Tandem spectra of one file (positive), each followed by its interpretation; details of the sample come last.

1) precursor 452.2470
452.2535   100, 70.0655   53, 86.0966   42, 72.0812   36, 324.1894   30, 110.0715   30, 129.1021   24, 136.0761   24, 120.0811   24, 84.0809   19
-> Fragments with one fitting formula: 136.0761 C8H10NO+, 120.0811 C8H10N+, 110.0715 C5H8N3+, 86.0966 C5H12N+, 84.0809 C5H10N+, 72.0812 C4H10N+, 70.0655 C4H8N+. Commonly read as 136.0761 (tyrosine immonium), 120.0811 (phenylalanine immonium), 110.0715 (histidine immonium), though other structures fit. No confident formula. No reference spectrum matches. RT = 0.8 min

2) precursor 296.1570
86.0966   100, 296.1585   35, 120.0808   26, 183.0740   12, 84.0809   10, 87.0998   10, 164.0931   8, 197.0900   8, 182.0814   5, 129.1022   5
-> Ion formula probably C12H23N3NaO4+. This ion alone may not settle the call. Confidence 0.67. RT = 0.7 min.
Annotated peaks: 296.1585 = C12H23N3NaO4+ precursor | 197.0900 = C7H14N2NaO3+ loss of C5H9NO | 183.0740 = C6H12N2NaO3+ | 182.0814 = C9H12NO3+ | 120.0808 = C8H10N+ | 86.0966 = C5H12N+ | 84.0809 = C5H10N+

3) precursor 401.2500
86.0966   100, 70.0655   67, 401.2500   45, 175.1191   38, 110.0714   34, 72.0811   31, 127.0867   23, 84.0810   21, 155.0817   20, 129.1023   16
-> Ion formula probably C17H33N6O5+. Confidence 0.57. RT = 0.9 min.
Annotated peaks: 401.2500 = C17H33N6O5+ precursor | 175.1191 = C6H15N4O2+ | 155.0817 = C7H11N2O2+ | 127.0867 = C6H11N2O+ | 110.0714 = C5H8N3+ | 86.0966 = C5H12N+ | 84.0810 = C5H10N+ | 72.0811 = C4H10N+ | 70.0655 = C4H8N+

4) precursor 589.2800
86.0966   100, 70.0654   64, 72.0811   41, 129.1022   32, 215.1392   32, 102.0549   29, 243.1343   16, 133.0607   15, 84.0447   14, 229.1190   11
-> Ion formula probably C24H41N6O11+. This scan alone may not settle the call. Confidence 0.68. RT = 0.8 min.
Annotated peaks: 243.1343 = C11H19N2O4+ | 215.1392 = C10H19N2O3+ | 133.0607 = C4H9N2O3+ | 102.0549 = C4H8NO2+ | 86.0966 = C5H12N+ | 84.0447 = C4H6NO+ | 72.0811 = C4H10N+ | 70.0654 = C4H8N+

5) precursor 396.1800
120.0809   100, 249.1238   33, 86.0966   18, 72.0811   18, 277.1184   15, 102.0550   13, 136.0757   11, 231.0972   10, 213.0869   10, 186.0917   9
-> Ion formula probably C15H30N3O7S+. This ion alone may not settle the call. Confidence 0.69. RT = 1.0 min.
Annotated peaks: 277.1184 = C14H17N2O4+ | 249.1238 = C13H17N2O3+ | 231.0972 = C9H15N2O5+ | 213.0869 = C9H13N2O4+ | 186.0917 = C12H12NO+ | 136.0757 = C8H10NO+ | 120.0809 = C8H10N+ | 102.0550 = C4H8NO2+ | 86.0966 = C5H12N+ | 72.0811 = C4H10N+

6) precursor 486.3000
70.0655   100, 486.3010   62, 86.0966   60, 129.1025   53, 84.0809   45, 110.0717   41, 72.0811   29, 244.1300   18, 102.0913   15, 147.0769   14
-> Fragments with one fitting formula: 147.0769 C5H11N2O3+, 110.0717 C5H8N3+, 102.0913 C5H12NO+, 86.0966 C5H12N+, 84.0809 C5H10N+, 72.0811 C4H10N+, 70.0655 C4H8N+. Commonly read as 110.0717 (histidine immonium), 86.0966 (leucine or isoleucine immonium), 84.0809 (lysine or pipecolate immonium), though other structures fit. Formula candidates: C24H44N3O5S+ (96% of fragment height). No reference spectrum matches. RT = 0.7 min

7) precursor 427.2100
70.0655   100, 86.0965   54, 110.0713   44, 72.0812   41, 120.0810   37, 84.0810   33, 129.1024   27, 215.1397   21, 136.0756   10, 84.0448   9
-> Fragments with one fitting formula: 136.0756 C8H10NO+, 120.0810 C8H10N+, 110.0713 C5H8N3+, 86.0965 C5H12N+, 84.0810 C5H10N+, 84.0448 C4H6NO+, 72.0812 C4H10N+, 70.0655 C4H8N+. Commonly read as 120.0810 (phenylalanine immonium), 110.0713 (histidine immonium), 86.0965 (leucine or isoleucine immonium), though other structures fit. No confident formula. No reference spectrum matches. RT = 0.8 min

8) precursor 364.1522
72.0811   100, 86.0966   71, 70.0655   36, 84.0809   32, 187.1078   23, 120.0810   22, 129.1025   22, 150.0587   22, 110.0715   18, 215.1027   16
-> C14H26N3O6S+; most likely C14H25N3O6S as [M+H]+. No structure assigned. This scan alone may not settle the call. Confidence 0.83. RT = 0.9 min.
Annotated peaks: 215.1027 = C9H15N2O4+ | 187.1078 = C8H15N2O3+ | 150.0587 = C5H12NO2S+ | 120.0810 = C8H10N+ | 110.0715 = C5H8N3+ | 86.0966 = C5H12N+ | 84.0809 = C5H10N+ | 72.0811 = C4H10N+ | 70.0655 = C4H8N+

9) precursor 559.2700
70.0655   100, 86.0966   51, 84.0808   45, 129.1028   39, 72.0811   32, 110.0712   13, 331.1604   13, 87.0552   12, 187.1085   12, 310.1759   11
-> Ion formula probably C23H39N6O10+. Confidence 0.68. RT = 0.8 min.
Annotated peaks: 310.1759 = C15H24N3O4+ | 187.1085 = C8H15N2O3+ | 110.0712 = C5H8N3+ | 87.0552 = C3H7N2O+ | 86.0966 = C5H12N+ | 84.0808 = C5H10N+ | 72.0811 = C4H10N+ | 70.0655 = C4H8N+

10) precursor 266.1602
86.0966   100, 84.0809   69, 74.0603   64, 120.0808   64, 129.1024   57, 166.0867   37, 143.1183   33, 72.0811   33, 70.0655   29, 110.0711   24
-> Mass differences fit C6H12O6 to 86.0966. Fragments with one fitting formula: 143.1183 C7H15N2O+, 110.0711 C5H8N3+, 86.0966 C5H12N+, 84.0809 C5H10N+, 74.0603 C3H8NO+, 72.0811 C4H10N+, 70.0655 C4H8N+. Commonly read as 110.0711 (histidine immonium), 86.0966 (leucine or isoleucine immonium), 84.0809 (lysine or pipecolate immonium), though other structures fit. Formula candidates: C11H24NO6+ (69% of fragment height); C12H20N5O2+ (98% of fragment height). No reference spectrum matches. RT = 0.9 min

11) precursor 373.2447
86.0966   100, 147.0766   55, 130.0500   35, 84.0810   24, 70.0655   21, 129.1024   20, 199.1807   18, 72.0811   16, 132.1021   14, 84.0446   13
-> [M+H]+ of C17H32N4O5; a weak lead is Ile-Ile-Gln, CCC(C)C(N)C(=O)NC(C(=O)NC(CCC(N)=O)C(=O)O)C(C)CC or something close to it. Confidence 0.52. RT = 0.8 min.
Annotated peaks: 199.1807 = C11H23N2O+ | 147.0766 = C5H11N2O3+ | 132.1021 = C6H14NO2+ | 130.0500 = C5H8NO3+ | 86.0966 = C5H12N+ | 84.0810 = C5H10N+ | 84.0446 = C4H6NO+ | 72.0811 = C4H10N+ | 70.0655 = C4H8N+
Ranked candidates for C17H32N4O5 [M+H]+: Ile-Ile-Gln, CCC(C)C(N)C(=O)NC(C(=O)NC(CCC(N)=O)C(=O)O)C(C)CC (0.16) | Ile-Leu-Gln, CCC(C)C(N)C(=O)NC(CC(C)C)C(=O)NC(CCC(N)=O)C(=O)O (0.05) | Leu-Ile-Gln, CCC(C)C(NC(=O)C(N)CC(C)C)C(=O)NC(CCC(N)=O)C(=O)O (0.04) | Leu-Leu-Gln, CC(C)CC(N)C(=O)NC(CC(C)C)C(=O)NC(CCC(N)=O)C(=O)O (0.04) | not listed (0.71)

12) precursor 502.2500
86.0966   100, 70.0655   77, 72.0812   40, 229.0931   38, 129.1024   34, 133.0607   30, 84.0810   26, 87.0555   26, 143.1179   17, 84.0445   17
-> Fragments with one fitting formula: 143.1179 C7H15N2O+, 87.0555 C3H7N2O+, 86.0966 C5H12N+, 84.0810 C5H10N+, 84.0445 C4H6NO+, 72.0812 C4H10N+, 70.0655 C4H8N+. Commonly read as 84.0810 (lysine or pipecolate immonium), 84.0445 (glutamate or glutamine fragment), 70.0655 (proline immonium), though other structures fit. No confident formula. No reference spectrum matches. RT = 0.9 min

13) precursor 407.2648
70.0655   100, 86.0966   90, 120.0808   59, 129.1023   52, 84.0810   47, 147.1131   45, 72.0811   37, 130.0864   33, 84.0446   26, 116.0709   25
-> [M+H]+ of C21H34N4O4; a weak lead is FIK, CCC(C)C(NC(=O)C(N)Cc1ccccc1)C(=O)NC(CCCCN)C(=O)O or something close to it. This scan alone may not settle the call. Confidence 0.51. RT = 0.7 min.
Annotated peaks: 147.1131 = C6H15N2O2+ | 130.0864 = C6H12NO2+ | 120.0808 = C8H10N+ | 116.0709 = C5H10NO2+ | 86.0966 = C5H12N+ | 84.0810 = C5H10N+ | 84.0446 = C4H6NO+ | 72.0811 = C4H10N+ | 70.0655 = C4H8N+
Ranked candidates for C21H34N4O4 [M+H]+: phenylalanylleucyllysine, CC(C)CC(NC(=O)C(N)Cc1ccccc1)C(=O)NC(CCCCN)C(=O)O (0.15) | FIK, CCC(C)C(NC(=O)C(N)Cc1ccccc1)C(=O)NC(CCCCN)C(=O)O (0.11) | not listed (0.74)

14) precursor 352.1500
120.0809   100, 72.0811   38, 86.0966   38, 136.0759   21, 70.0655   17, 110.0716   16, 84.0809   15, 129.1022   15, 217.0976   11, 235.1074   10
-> [M+H]+ of C16H21N3O6; probably Phe-Asp-Ala, CC(NC(=O)C(CC(=O)O)NC(=O)C(N)Cc1ccccc1)C(=O)O or a near isomer. Confidence 0.73. RT = 0.8 min.
Annotated peaks: 235.1074 = C12H15N2O3+ | 217.0976 = C12H13N2O2+ | 136.0759 = C8H10NO+ | 120.0809 = C8H10N+ | 110.0716 = C5H8N3+ | 86.0966 = C5H12N+ | 84.0809 = C5H10N+ | 72.0811 = C4H10N+ | 70.0655 = C4H8N+
Ranked candidates for C16H21N3O6 [M+H]+: Phe-Asp-Ala, CC(NC(=O)C(CC(=O)O)NC(=O)C(N)Cc1ccccc1)C(=O)O (0.73) | not listed (0.27)

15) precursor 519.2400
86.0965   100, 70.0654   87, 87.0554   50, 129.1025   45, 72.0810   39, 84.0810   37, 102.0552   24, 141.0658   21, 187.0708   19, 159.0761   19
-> C20H35N6O10+; most likely C20H34N6O10 as [M+H]+. No structure assigned. This scan alone may not settle the call. Confidence 0.90. RT = 0.8 min.
Annotated peaks: 187.0708 = C7H11N2O4+ | 159.0761 = C6H11N2O3+ | 141.0658 = C6H9N2O2+ | 102.0552 = C4H8NO2+ | 87.0554 = C3H7N2O+ | 86.0965 = C5H12N+ | 84.0810 = C5H10N+ | 72.0810 = C4H10N+ | 70.0654 = C4H8N+

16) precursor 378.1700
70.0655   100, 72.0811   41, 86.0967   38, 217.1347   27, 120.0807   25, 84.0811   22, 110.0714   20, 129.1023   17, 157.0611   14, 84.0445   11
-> Ion formula probably C15H28N3O6S+. Confidence 0.69. RT = 0.8 min.
Annotated peaks: 217.1347 = C13H17N2O+ | 157.0611 = C6H9N2O3+ | 120.0807 = C8H10N+ | 110.0714 = C5H8N3+ | 86.0967 = C5H12N+ | 84.0811 = C5H10N+ | 84.0445 = C4H6NO+ | 72.0811 = C4H10N+ | 70.0655 = C4H8N+

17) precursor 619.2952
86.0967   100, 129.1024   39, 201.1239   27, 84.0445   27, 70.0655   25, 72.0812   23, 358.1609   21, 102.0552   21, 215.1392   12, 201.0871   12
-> C25H43N6O12+; most likely C25H42N6O12 as [M+H]+. No structure assigned. This scan alone may not settle the call. Confidence 0.74. RT = 0.7 min.
Annotated peaks: 358.1609 = C15H24N3O7+ | 215.1392 = C10H19N2O3+ | 201.1239 = C9H17N2O3+ | 201.0871 = C8H13N2O4+ | 102.0552 = C4H8NO2+ | 86.0967 = C5H12N+ | 84.0445 = C4H6NO+ | 72.0812 = C4H10N+ | 70.0655 = C4H8N+

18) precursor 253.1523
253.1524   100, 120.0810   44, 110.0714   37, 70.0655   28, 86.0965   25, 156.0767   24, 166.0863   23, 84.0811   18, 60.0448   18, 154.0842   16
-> C11H22N2NaO3+; most likely C11H22N2O3 as [M+Na]+. No structure assigned. Likely class: Carboxylic acids and derivatives. Confidence 0.77. RT = 0.9 min.
Annotated peaks: 253.1524 = C11H22N2NaO3+ precursor | 166.0863 = C9H12NO2+ loss of C2H10NNaO | 154.0842 = C6H13NNaO2+ loss of C5H9NO | 120.0810 = C8H10N+ | 86.0965 = C5H12N+ | 84.0811 = C5H10N+ | 70.0655 = C4H8N+ | 60.0448 = C2H6NO+

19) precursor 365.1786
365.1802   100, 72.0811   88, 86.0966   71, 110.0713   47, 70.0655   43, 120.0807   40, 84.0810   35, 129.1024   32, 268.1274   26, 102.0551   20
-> Fragments with one fitting formula: 120.0807 C8H10N+, 110.0713 C5H8N3+, 102.0551 C4H8NO2+, 86.0966 C5H12N+, 84.0810 C5H10N+, 72.0811 C4H10N+, 70.0655 C4H8N+. Commonly read as 120.0807 (phenylalanine immonium), 110.0713 (histidine immonium), 86.0966 (leucine or isoleucine immonium), though other structures fit. No confident formula. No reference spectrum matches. RT = 0.8 min

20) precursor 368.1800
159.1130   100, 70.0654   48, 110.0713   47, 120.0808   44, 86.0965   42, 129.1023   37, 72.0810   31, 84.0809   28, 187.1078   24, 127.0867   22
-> Ion formula probably C17H26N3O6+. The call may need more than this one scan. Confidence 0.60. RT = 0.8 min.
Annotated peaks: 187.1078 = C8H15N2O3+ | 159.1130 = C7H15N2O2+ | 127.0867 = C6H11N2O+ | 120.0808 = C8H10N+ | 110.0713 = C5H8N3+ | 86.0965 = C5H12N+ | 84.0809 = C5H10N+ | 72.0810 = C4H10N+ | 70.0654 = C4H8N+
Ranked candidates for C17H25N3O6 [M+H]+: Thr-Thr-Phe, CC(O)C(N)C(=O)NC(C(=O)NC(Cc1ccccc1)C(=O)O)C(C)O (0.28) | not listed (0.72)

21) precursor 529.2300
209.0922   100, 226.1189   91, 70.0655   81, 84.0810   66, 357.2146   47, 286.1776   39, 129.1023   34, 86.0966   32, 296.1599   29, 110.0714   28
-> Fragments with one fitting formula: 110.0714 C5H8N3+, 86.0966 C5H12N+, 84.0810 C5H10N+, 70.0655 C4H8N+. Commonly read as 110.0714 (histidine immonium), 86.0966 (leucine or isoleucine immonium), 84.0810 (lysine or pipecolate immonium), though other structures fit. No confident formula. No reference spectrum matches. RT = 0.9 min

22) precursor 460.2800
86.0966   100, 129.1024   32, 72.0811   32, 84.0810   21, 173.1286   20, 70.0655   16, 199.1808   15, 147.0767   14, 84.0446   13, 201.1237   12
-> Ion formula probably C21H44NNaO6P+. The call may need more than this one scan. Confidence 0.58. RT = 0.9 min.
Annotated peaks: 86.0966 = C5H12N+ | 84.0810 = C5H10N+ | 84.0446 = C4H6NO+ | 72.0811 = C4H10N+ | 70.0655 = C4H8N+

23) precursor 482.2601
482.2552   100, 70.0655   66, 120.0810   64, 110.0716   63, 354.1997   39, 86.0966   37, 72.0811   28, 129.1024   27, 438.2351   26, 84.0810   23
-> Fragments with one fitting formula: 120.0810 C8H10N+, 110.0716 C5H8N3+, 86.0966 C5H12N+, 84.0810 C5H10N+, 72.0811 C4H10N+, 70.0655 C4H8N+. Commonly read as 120.0810 (phenylalanine immonium), 110.0716 (histidine immonium), 86.0966 (leucine or isoleucine immonium), though other structures fit. No confident formula. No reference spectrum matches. RT = 1.0 min

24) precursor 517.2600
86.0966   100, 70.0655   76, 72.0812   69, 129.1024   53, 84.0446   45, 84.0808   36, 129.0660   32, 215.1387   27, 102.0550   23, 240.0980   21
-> Fragments with one fitting formula: 129.0660 C5H9N2O2+, 102.0550 C4H8NO2+, 86.0966 C5H12N+, 84.0808 C5H10N+, 84.0446 C4H6NO+, 72.0812 C4H10N+, 70.0655 C4H8N+. Commonly read as 86.0966 (leucine or isoleucine immonium), 84.0808 (lysine or pipecolate immonium), 84.0446 (glutamate or glutamine fragment), though other structures fit. No confident formula. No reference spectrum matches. RT = 0.9 min

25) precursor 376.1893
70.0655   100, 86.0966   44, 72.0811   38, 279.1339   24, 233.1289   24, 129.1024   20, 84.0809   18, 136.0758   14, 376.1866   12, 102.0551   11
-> Fragments with one fitting formula: 136.0758 C8H10NO+, 102.0551 C4H8NO2+, 86.0966 C5H12N+, 84.0809 C5H10N+, 72.0811 C4H10N+, 70.0655 C4H8N+. Commonly read as 86.0966 (leucine or isoleucine immonium), 84.0809 (lysine or pipecolate immonium), 70.0655 (proline immonium), though other structures fit. Formula candidates: C16H30N3O5S+ (100% of fragment height). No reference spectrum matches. RT = 0.9 min

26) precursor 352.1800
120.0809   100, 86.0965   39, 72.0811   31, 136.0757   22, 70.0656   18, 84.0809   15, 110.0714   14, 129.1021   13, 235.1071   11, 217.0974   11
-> Fragments with one fitting formula: 136.0757 C8H10NO+, 120.0809 C8H10N+, 110.0714 C5H8N3+, 86.0965 C5H12N+, 84.0809 C5H10N+, 72.0811 C4H10N+, 70.0656 C4H8N+. Commonly read as 136.0757 (tyrosine immonium), 120.0809 (phenylalanine immonium), 86.0965 (leucine or isoleucine immonium), though other structures fit. No confident formula. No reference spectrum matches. RT = 0.8 min

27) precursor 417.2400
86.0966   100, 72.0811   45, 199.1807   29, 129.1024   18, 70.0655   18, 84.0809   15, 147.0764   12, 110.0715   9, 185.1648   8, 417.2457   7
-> Fragments with one fitting formula: 147.0764 C5H11N2O3+, 110.0715 C5H8N3+, 86.0966 C5H12N+, 84.0809 C5H10N+, 72.0811 C4H10N+, 70.0655 C4H8N+. Commonly read as 86.0966 (leucine or isoleucine immonium), 70.0655 (proline immonium), though other structures fit. Formula candidates: C23H33N2O5+ (92% of fragment height). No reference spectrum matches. RT = 0.9 min

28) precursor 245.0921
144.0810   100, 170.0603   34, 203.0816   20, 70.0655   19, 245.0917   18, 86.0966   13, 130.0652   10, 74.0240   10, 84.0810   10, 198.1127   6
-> The ion is C13H13N2O3+. This scan alone may not settle the call. Confidence 0.93. RT = 0.8 min.
Annotated peaks: 245.0917 = C13H13N2O3+ precursor | 203.0816 = C11H11N2O2+ loss of C2H2O | 170.0603 = C11H8NO+ loss of C2H5NO2 | 144.0810 = C10H10N+ | 130.0652 = C9H8N+ | 74.0240 = C2H4NO2+ | 70.0655 = C4H8N+
Ranked candidates for C13H12N2O3 [M+H]+: 2-[2-(1H-indol-3-yl)-4-oxoazetidin-1-yl]acetic acid, O=C(O)CN1C(=O)CC1c1c[nH]c2ccccc12 (0.10) | O=Cn1c2c(c3ccccc31)CC(C(=O)O)NC2 (0.07) | not listed (0.83)

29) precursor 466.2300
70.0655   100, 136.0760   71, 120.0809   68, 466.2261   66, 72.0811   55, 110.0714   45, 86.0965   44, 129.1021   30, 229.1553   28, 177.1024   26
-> Fragments with one fitting formula: 136.0760 C8H10NO+, 120.0809 C8H10N+, 110.0714 C5H8N3+, 86.0965 C5H12N+, 72.0811 C4H10N+, 70.0655 C4H8N+. Commonly read as 136.0760 (tyrosine immonium), 120.0809 (phenylalanine immonium), 110.0714 (histidine immonium), though other structures fit. Formula candidates: C21H32N5O7+ (97% of fragment height). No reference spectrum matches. RT = 0.7 min

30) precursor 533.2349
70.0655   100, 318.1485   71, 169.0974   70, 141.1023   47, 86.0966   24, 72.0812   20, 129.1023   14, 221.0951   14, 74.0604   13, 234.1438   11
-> Fragments with one fitting formula: 169.0974 C8H13N2O2+, 141.1023 C7H13N2O+, 86.0966 C5H12N+, 74.0604 C3H8NO+, 72.0812 C4H10N+, 70.0655 C4H8N+. Commonly read as 86.0966 (leucine or isoleucine immonium), 70.0655 (proline immonium), though other structures fit. No confident formula. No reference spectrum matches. RT = 0.9 min

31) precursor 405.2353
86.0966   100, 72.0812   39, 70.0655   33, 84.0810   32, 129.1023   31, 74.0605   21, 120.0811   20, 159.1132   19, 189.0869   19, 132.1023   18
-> Ion formula probably C17H33N4O7+. Confidence 0.68. RT = 0.9 min.
Annotated peaks: 189.0869 = C7H13N2O4+ | 159.1132 = C7H15N2O2+ | 132.1023 = C6H14NO2+ | 120.0811 = C8H10N+ | 86.0966 = C5H12N+ | 84.0810 = C5H10N+ | 74.0605 = C3H8NO+ | 72.0812 = C4H10N+ | 70.0655 = C4H8N+

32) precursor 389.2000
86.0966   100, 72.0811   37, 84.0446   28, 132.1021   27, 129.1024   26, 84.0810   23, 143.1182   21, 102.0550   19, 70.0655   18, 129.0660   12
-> Fragments with one fitting formula: 143.1182 C7H15N2O+, 132.1021 C6H14NO2+, 129.0660 C5H9N2O2+, 102.0550 C4H8NO2+, 86.0966 C5H12N+, 84.0810 C5H10N+, 84.0446 C4H6NO+, 72.0811 C4H10N+, 70.0655 C4H8N+. Commonly read as 86.0966 (leucine or isoleucine immonium), 84.0810 (lysine or pipecolate immonium), 84.0446 (glutamate or glutamine fragment), though other structures fit. No confident formula. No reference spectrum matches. RT = 0.9 min

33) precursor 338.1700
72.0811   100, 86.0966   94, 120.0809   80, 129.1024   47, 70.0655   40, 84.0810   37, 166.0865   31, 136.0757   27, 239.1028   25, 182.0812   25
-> [M+H]+ of C16H23N3O5; a weak lead is Val-Gly-Tyr, CC(C)C(N)C(=O)NCC(=O)NC(Cc1ccc(O)cc1)C(=O)O or something close to it. Confidence 0.52. RT = 0.8 min.
Annotated peaks: 239.1028 = C11H15N2O4+ loss of C5H9NO | 182.0812 = C9H12NO3+ | 166.0865 = C9H12NO2+ | 136.0757 = C8H10NO+ | 120.0809 = C8H10N+ | 86.0966 = C5H12N+ | 84.0810 = C5H10N+ | 72.0811 = C4H10N+ | 70.0655 = C4H8N+
Ranked candidates for C16H23N3O5 [M+H]+: Val-Gly-Tyr, CC(C)C(N)C(=O)NCC(=O)NC(Cc1ccc(O)cc1)C(=O)O (0.34) | Gly-Val-Tyr, CC(C)C(NC(=O)CN)C(=O)NC(Cc1ccc(O)cc1)C(=O)O (0.08) | not listed (0.58)

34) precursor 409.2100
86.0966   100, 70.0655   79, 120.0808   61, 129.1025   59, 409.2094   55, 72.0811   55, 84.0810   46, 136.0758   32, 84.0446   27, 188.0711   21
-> Fragments with one fitting formula: 136.0758 C8H10NO+, 120.0808 C8H10N+, 86.0966 C5H12N+, 84.0810 C5H10N+, 84.0446 C4H6NO+, 72.0811 C4H10N+, 70.0655 C4H8N+. Commonly read as 136.0758 (tyrosine immonium), 120.0808 (phenylalanine immonium), 86.0966 (leucine or isoleucine immonium), though other structures fit. No confident formula. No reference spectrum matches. RT = 0.7 min

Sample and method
Organism or sample type: Mus musculus
Instrument: Q Exactive
Sample: method: reverse phase C18, positive ESI, Q Exactive; material: duodenum; extract: methanol-water (1:1)
Project: ABX 3D Mouse Plates 1-16
MassIVE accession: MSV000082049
